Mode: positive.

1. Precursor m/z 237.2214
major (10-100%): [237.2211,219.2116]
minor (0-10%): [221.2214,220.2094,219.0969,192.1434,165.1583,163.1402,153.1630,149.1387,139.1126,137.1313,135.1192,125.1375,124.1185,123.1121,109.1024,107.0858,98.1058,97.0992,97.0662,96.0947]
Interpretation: Composition C16H29O+; not identified further. Possibly formed in the source. RT = 7.2 min

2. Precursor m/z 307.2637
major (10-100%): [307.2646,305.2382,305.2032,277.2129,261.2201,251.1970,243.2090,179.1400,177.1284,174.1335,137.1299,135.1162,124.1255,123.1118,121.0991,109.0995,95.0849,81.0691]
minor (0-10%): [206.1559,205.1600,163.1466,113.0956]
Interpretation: A weak lead: FA 18:3 ethyl ester, C20H34O2, [M+H]+. RT = 7.2 min

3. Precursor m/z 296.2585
major (10-100%): [256.2342,255.2314 [C16H31O2+ (C2H3N lost)],245.2313,238.2202,237.2213 [C16H29O+ (C2H5NO lost)],219.2108 [C16H27+ (C2H7NO2 lost)],185.1550,171.1398,167.1427 [C11H19O+],163.1488 [C12H19+],139.1098,95.0866 [C7H11+]]
minor (0-10%): [296.2629,263.2347,232.2108,220.2124,215.1823,199.1670 [C12H23O2+ (C6H11N lost)],151.1547,149.1397,121.0999 [C9H13+],97.0637 [C6H9O+]]
Interpretation: Best ion formula, uncertain: C18H34NO2+. This scan alone may not settle the call. RT = 7.2 min

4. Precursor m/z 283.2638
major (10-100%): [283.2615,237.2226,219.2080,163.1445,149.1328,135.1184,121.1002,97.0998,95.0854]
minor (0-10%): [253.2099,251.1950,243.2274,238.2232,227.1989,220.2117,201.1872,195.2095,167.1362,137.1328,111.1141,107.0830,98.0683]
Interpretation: Composition C18H35O2+; not identified further. This scan alone may not settle the call. RT = 7.2 min

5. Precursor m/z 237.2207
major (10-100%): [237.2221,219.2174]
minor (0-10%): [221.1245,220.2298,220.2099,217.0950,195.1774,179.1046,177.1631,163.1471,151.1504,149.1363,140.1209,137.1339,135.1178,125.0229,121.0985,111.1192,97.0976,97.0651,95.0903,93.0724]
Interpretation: Composition C16H29O+; not identified further. RT = 7.2 min

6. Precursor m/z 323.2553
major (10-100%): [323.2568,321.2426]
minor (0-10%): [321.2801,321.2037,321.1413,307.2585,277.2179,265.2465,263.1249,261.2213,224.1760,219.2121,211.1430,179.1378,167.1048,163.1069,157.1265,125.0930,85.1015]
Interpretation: Composition C20H35O3+; not identified further. This scan alone may not settle the call. RT = 7.2 min

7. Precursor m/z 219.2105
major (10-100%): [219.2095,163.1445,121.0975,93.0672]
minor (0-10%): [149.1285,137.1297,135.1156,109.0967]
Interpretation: Best ion formula, uncertain: C16H27+. RT = 7.2 min

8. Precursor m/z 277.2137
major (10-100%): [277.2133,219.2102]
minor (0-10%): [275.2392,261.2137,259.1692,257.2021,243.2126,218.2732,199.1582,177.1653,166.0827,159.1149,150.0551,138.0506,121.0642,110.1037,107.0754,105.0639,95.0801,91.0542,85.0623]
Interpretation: Best ion formula, uncertain: C18H29O2+. This scan alone may not settle the call. RT = 7.2 min

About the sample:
Organism or sample type: Homo sapiens
Instrument: maXis
Preparation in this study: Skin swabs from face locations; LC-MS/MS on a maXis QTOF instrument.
Treatment: Colgate facial cleanser
Time: day 1, 24 hours after first use
Material: facial skin swab
Study: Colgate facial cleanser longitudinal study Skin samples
